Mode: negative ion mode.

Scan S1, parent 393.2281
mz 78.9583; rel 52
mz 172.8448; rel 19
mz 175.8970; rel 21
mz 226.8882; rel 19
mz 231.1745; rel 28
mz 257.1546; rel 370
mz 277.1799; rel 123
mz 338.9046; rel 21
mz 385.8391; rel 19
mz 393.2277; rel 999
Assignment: Tentative composition C22H33O6-. Confidence 0.52. RT 1.2 min. Collision energy 30.
Peak formulas, by exact mass: 393.2277 precursor | 277.1799 C17H25O3- | 257.1546 C17H21O2- | 231.1745 C16H23O-

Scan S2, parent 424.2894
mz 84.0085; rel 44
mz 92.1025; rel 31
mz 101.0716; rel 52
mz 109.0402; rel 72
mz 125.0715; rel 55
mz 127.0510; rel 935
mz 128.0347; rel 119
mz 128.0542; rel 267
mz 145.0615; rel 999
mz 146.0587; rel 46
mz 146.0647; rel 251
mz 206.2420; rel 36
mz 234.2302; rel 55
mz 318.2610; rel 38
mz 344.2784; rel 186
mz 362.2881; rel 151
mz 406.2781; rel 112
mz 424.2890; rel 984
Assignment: Likely formula C23H40N2O5 ([M-H]-, ion C23H39N2O5-). Likely class: Carboxylic acids and derivatives. The selected precursor is its M+1 isotope peak. Confidence 0.91. RT 1.2 min. Collision energy 30.

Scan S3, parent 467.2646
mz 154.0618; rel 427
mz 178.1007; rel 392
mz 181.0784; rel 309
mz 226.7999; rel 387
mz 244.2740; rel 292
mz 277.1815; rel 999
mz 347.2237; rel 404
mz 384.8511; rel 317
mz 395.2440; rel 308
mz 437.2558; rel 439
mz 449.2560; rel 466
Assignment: Tentative composition C25H39O8-. This scan alone may not settle the call. Confidence 0.72. RT 1.2 min. Collision energy 30.
Peak formulas, by exact mass: 449.2560 C25H37O7- loss of H2O | 437.2558 C24H37O7- loss of CH2O | 395.2440 C22H35O6- loss of C3H4O2 | 347.2237 C21H31O4- | 277.1815 C17H25O3- | 178.1007 C11H14O2-•

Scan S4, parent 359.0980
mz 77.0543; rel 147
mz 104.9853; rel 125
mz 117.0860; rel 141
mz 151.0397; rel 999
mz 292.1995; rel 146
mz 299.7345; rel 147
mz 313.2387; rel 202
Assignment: Likely formula C14H18O8 ([M+HCOO]-, ion C15H19O10-). This scan alone may not settle the call. Confidence 0.92. RT 1.2 min. Collision energy 30.
Peak formulas, by exact mass: 151.0397 C8H7O3-

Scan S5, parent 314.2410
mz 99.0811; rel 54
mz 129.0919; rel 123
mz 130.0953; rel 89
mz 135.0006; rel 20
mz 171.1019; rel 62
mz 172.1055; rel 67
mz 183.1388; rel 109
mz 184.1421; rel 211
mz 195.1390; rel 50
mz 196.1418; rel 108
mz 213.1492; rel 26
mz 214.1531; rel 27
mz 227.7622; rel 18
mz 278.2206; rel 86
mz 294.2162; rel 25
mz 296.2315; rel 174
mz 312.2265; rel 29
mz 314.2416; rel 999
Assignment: Tentative composition C18H33O4-. The selected precursor is its M+1 isotope peak. RT 1.2 min. Collision energy 30.

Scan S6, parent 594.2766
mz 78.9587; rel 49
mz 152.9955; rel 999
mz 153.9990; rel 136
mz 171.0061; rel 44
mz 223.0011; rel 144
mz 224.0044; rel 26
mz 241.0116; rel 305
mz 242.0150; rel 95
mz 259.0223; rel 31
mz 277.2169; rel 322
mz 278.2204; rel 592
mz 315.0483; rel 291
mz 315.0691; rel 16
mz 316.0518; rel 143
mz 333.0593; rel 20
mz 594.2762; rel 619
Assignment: The ion is C27H46O12P-. Likely class: Glycerophospholipids. The selected precursor is its M+1 isotope peak. Confidence 0.98. RT 1.2 min. Collision energy 30.

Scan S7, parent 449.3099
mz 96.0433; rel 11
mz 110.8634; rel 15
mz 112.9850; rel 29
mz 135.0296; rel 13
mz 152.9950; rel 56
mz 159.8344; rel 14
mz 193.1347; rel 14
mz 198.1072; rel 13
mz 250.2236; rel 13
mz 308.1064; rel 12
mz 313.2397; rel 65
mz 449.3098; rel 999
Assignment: Tentative composition C26H42NO5-. The selected precursor is its M+1 isotope peak. RT 1.2 min. Collision energy 30.

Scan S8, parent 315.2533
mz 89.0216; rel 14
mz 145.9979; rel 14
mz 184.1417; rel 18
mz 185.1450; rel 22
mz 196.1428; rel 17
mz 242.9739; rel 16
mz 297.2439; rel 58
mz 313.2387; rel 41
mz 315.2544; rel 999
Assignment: Tentatively 9,10-Dihydroxystearic acid, CCCCCCCCC(O)C(O)CCCCCCCC(=O)O or a related isomer (C18H36O4, [M-H]-). RT 1.2 min. Collision energy 30.

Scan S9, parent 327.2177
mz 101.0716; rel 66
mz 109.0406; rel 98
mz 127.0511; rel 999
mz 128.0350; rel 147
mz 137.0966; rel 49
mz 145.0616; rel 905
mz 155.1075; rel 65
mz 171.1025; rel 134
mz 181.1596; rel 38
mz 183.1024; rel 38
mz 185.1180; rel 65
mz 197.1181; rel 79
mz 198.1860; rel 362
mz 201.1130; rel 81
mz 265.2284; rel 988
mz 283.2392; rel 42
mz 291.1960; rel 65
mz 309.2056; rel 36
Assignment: Likely formula C18H32O5 ([M-H]-, ion C18H31O5-). Some main peaks are unassigned, so the spectrum may be mixed. The spectrum may be mixed. RT 1.2 min. Collision energy 30.

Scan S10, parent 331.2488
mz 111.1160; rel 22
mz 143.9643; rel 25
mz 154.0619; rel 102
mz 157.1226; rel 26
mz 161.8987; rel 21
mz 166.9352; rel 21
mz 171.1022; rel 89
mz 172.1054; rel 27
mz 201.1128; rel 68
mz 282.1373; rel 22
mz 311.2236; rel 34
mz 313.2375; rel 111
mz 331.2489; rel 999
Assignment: [M-H]- of C18H36O5; probably 9,10,11-trihydroxyoctadecanoic acid, CCCCCCCC(O)C(O)C(O)CCCCCCCC(=O)O or a near isomer. Likely class: Fatty Acyls. Confidence 0.76. RT 1.2 min. Collision energy 30.
Ranked candidates for C18H36O5 [M-H]-: Isophloionolic acid, O=C(O)CCCCCCCC(O)C(O)CCCCCCCCO, p=0.18 | 9,10,11-trihydroxyoctadecanoic acid, CCCCCCCC(O)C(O)C(O)CCCCCCCC(=O)O, p=0.10 | 9,10,12-trihydroxyoctadecanoic acid, CCCCCCC(O)CC(O)C(O)CCCCCCCC(=O)O, p=0.04 | not listed, p=0.68
Peak formulas, by exact mass: 331.2489 precursor | 313.2375 C18H33O4- loss of H2O | 201.1128 C10H17O4- | 171.1022 C9H15O3- | 157.1226 C9H17O2-

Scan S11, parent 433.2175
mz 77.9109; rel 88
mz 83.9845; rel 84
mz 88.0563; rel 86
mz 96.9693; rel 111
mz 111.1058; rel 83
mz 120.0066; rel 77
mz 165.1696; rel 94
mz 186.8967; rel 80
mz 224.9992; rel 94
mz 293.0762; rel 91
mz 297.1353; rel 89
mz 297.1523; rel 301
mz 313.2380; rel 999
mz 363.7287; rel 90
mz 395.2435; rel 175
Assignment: Tentative composition C22H36ClO6-. The selected precursor is its M+2 isotope peak. Confidence 0.69. The spectrum may be mixed. RT 1.3 min. Collision energy 30.

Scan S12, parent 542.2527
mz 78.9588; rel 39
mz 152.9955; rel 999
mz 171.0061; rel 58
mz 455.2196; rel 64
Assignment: Tentatively the lipid LPS 20:5 (C26H42NO9P, [M-H]-). Confidence 0.51. RT 1.3 min. Collision energy 30.
Peak formulas, by exact mass: 455.2196 C23H36O7P- loss of C3H5NO2 | 171.0061 C3H8O6P- | 152.9955 C3H6O5P-

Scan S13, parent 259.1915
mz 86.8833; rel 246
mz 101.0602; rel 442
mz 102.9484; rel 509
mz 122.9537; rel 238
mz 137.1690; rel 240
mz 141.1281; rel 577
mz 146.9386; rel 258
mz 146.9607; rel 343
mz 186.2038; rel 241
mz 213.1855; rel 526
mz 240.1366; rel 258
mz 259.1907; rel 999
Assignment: Tentative composition C14H27O4-. RT 1.3 min. Collision energy 30.

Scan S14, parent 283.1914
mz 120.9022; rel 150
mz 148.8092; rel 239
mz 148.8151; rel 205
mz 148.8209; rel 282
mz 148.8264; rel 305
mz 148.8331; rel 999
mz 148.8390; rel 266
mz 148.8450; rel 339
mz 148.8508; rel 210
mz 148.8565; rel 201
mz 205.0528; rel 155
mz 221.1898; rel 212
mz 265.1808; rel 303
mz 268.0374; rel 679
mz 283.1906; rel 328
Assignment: Tentative composition C16H27O4-. This scan alone may not settle the call. Some main peaks are unassigned, so the spectrum may be mixed. RT 1.3 min. Collision energy 30.

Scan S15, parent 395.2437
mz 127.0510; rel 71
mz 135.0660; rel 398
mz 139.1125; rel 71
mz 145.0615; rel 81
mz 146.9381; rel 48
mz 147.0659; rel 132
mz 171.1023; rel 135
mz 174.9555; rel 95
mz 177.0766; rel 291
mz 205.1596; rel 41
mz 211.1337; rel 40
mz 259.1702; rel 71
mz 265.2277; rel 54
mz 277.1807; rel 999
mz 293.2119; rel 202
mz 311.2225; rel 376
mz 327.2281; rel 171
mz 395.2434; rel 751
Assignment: [M-H]- of C22H36O6; best candidate, uncertain: CC(C)(C)c1cc(CCC(=O)OCC(CO)(CO)CO)cc(C(C)(C)C)c1O. Confidence 0.63. RT 1.3 min. Collision energy 30.
Ranked candidates for C22H36O6 [M-H]-: CC(C)(C)c1cc(CCC(=O)OCC(CO)(CO)CO)cc(C(C)(C)C)c1O, p=0.63 | not listed, p=0.37
Peak formulas, by exact mass: 395.2434 precursor | 311.2225 C18H31O4- loss of C4H4O2 | 293.2119 C18H29O3- | 277.1807 C17H25O3- | 259.1702 C17H23O2- | 211.1337 C12H19O3- | 205.1596 C14H21O- | 177.0766 C7H13O5- | 171.1023 C9H15O3- | 147.0659 C6H11O4- | 139.1125 C9H15O- | 135.0660 C5H11O4-

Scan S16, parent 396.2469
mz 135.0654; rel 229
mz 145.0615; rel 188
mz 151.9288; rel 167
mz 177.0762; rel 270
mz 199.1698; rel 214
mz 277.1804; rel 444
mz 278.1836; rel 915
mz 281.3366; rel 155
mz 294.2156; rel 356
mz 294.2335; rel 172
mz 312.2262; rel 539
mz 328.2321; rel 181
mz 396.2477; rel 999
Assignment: Tentative composition C22H35O6-. The selected precursor is its M+1 isotope peak. RT 1.3 min. Collision energy 30.

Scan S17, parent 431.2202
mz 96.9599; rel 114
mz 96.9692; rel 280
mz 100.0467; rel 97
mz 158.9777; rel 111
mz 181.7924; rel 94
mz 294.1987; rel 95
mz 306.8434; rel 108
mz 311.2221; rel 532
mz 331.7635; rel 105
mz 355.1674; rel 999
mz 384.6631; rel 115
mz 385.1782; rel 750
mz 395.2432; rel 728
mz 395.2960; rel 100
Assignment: [M+Cl]- of C22H36O6; best candidate, uncertain: CC(C)(C)c1cc(CCC(=O)OCC(CO)(CO)CO)cc(C(C)(C)C)c1O. This ion alone may not settle the call. Confidence 0.62. The spectrum may be mixed. RT 1.3 min. Collision energy 30.
Peak formulas, by exact mass: 395.2432 C22H35O6- loss of HCl | 385.1782 C20H30ClO5- loss of C2H6O | 355.1674 C19H28ClO4- loss of C3H8O2 | 311.2221 C18H31O4- | 96.9692 CH2ClO3-

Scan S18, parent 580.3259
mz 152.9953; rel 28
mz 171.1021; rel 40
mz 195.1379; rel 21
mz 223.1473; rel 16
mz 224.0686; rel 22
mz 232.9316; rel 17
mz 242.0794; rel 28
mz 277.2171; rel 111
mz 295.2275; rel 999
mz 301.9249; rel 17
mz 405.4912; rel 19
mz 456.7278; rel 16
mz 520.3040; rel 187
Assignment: Tentatively the lipid LPC 18:2;O (C26H50NO8P, [M+HCOO]-). Confidence 0.95. RT 1.3 min. Collision energy 30.
Peak formulas, by exact mass: 520.3040 C25H47NO8P- loss of C2H4O2 | 295.2275 C18H31O3- | 277.2171 C18H29O2- | 171.1021 C9H15O3-

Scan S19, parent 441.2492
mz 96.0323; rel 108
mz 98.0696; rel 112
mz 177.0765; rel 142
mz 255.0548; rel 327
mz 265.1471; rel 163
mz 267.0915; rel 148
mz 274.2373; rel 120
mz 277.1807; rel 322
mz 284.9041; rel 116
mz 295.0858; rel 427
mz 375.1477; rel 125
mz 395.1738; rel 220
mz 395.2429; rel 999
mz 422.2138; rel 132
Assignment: Tentative composition C23H37O8-. This ion alone may not settle the call. RT 1.3 min. Collision energy 30.

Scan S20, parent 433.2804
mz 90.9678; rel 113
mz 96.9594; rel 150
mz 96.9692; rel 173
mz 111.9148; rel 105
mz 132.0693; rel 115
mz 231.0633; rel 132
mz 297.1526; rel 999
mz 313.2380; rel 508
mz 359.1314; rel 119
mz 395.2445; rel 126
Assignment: The ion is C22H41O8-. This scan alone may not settle the call. RT 1.3 min. Collision energy 30.

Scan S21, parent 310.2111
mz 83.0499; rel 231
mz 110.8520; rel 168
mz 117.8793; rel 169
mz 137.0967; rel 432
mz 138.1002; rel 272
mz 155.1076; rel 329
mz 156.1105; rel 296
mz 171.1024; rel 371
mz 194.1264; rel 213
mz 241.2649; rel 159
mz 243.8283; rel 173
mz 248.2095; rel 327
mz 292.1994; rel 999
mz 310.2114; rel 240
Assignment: The ion is C18H29O4-. The selected precursor is its M+1 isotope peak. RT 1.3 min. Collision energy 30.

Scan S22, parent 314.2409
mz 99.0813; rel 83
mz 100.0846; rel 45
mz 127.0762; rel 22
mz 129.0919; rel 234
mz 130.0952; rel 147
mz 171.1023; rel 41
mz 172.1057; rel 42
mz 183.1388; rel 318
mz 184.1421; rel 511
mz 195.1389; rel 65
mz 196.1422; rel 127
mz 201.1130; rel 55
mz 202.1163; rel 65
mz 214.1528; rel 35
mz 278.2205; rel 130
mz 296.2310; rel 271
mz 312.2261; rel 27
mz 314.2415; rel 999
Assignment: Tentative composition C18H33O4-. The selected precursor is its M+1 isotope peak. RT 1.3 min. Collision energy 30.

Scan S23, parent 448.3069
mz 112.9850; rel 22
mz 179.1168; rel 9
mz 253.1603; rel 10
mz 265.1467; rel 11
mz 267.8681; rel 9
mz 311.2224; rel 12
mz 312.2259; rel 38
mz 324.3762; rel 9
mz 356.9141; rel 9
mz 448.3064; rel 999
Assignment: Tentative composition C26H42NO5-. This scan alone may not settle the call. RT 1.3 min. Collision energy 30.

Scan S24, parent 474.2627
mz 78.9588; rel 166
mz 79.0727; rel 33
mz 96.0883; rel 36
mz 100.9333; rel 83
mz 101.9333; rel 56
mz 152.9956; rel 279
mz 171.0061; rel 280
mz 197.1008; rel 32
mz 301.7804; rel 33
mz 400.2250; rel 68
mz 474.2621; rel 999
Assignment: Tentative composition C23H41NO7P-. Likely class: Glycerophospholipids. Confidence 0.78. RT 1.3 min. Collision energy 30.
Peak formulas, by exact mass: 474.2621 precursor | 400.2250 C20H35NO5P- loss of C3H6O2 | 171.0061 C3H8O6P- | 152.9956 C3H6O5P- | 78.9588 O3P-

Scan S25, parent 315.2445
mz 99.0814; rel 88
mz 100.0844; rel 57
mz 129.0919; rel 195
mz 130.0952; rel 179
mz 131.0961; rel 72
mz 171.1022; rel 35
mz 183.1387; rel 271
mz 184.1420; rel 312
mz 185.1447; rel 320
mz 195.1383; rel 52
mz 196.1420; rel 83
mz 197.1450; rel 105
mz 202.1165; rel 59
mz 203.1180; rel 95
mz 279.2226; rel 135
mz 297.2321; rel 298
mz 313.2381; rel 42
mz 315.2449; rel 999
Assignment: Tentative composition C18H33O4-. The selected precursor is its M+2 isotope peak. RT 1.3 min. Collision energy 30.

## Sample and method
Organism or sample type: Helicoverpa armigera
Instrument: Thermo Fusion Tribrid Orbitrap
Preparation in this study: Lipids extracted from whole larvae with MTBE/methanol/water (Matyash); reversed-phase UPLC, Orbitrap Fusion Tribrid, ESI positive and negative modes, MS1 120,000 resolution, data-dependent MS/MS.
Material: whole larvae
Treatment: artificial diet with rCanPI-7 protease inhibitor
Method: negative mode
Time: early response (0.5-6 h)
Medium: artificial diet
Project: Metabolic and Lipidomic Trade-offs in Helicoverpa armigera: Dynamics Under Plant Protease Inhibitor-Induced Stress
